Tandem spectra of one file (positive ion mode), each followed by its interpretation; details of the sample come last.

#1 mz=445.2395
strong (>30%): 70.066 [C4H8N+] 72.081 [C4H10N+] 86.097 [C5H12N+] 244.129 [C10H18N3O4+] 245.133
medium (5-30%): 71.069 84.045 [C4H6NO+] 84.081 [C5H10N+] 86.060 [C4H8NO+] 110.071 [C5H8N3+] 129.102 [C6H13N2O+] 130.050 [C5H8NO3+] 147.077 [C5H11N2O3+] 148.080 171.077 [C7H11N2O3+] 173.129 [C8H17N2O2+] 183.150 [C10H19N2O+] 199.181 [C11H23N2O+] 227.102 [C10H15N2O4+] 229.155 [C11H21N2O3+] 231.098 [C9H15N2O5+]
weak (<5%): 102.055 [C4H8NO2+] 116.071 [C5H10NO2+] 120.081 [C8H10N+] 136.076 [C8H10NO+] 143.082 [C6H11N2O2+] 185.165 [C10H21N2O+] 199.108 [C9H15N2O3+]
-> Ion formula probably C18H33N6O7+. This scan alone may not settle the call. (p = 0.75). It comes off at 1.1 min.

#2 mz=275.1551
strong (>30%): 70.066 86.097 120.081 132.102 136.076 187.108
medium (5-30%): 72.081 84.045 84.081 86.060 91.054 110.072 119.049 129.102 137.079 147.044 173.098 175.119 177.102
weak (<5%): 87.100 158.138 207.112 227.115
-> Low-mass fragments fit 132.102 C6H14NO2+, 129.102 C6H13N2O+, 110.072 C5H8N3+, 91.054 C7H7+, 86.097 C5H12N+, 86.060 C4H8NO+, 84.081 C5H10N+, 84.045 C4H6NO+, 72.081 C4H10N+, 70.066 C4H8N+. Possible markers: 86.097 (leucine or isoleucine immonium), 84.081 (lysine or pipecolate immonium), 84.045 (glutamate or glutamine fragment). It comes off at 1.5 min.

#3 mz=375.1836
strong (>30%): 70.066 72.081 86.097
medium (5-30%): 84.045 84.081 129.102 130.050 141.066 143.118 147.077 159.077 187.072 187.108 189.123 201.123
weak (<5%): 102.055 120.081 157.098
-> Low-mass fragments fit 159.077 C6H11N2O3+, 147.077 C5H11N2O3+, 143.118 C7H15N2O+, 141.066 C6H9N2O2+, 130.050 C5H8NO3+, 129.102 C6H13N2O+, 86.097 C5H12N+, 84.081 C5H10N+, 84.045 C4H6NO+, 72.081 C4H10N+, 70.066 C4H8N+. Possible markers: 86.097 (leucine or isoleucine immonium), 70.066 (proline immonium). Ranked ion formulas (unconfirmed): C20H28N2O3P+ (score 0.19, explains 95%). It comes off at 1.7 min.

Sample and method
Source given for the study: 818|Bacteroides thetaiotaomicron
MS platform: Q Exactive
Preparation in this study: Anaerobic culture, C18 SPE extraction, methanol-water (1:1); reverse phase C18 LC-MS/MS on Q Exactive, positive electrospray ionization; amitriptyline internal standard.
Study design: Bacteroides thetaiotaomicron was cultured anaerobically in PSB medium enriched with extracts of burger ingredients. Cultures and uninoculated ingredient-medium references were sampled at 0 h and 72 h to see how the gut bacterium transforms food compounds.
Run details: method: C18 reverse phase, positive mode, Q Exactive; medium: PSB; time: 72 h; extract: C18 SPE, methanol-water (1:1); treatment: Pickles extract
Data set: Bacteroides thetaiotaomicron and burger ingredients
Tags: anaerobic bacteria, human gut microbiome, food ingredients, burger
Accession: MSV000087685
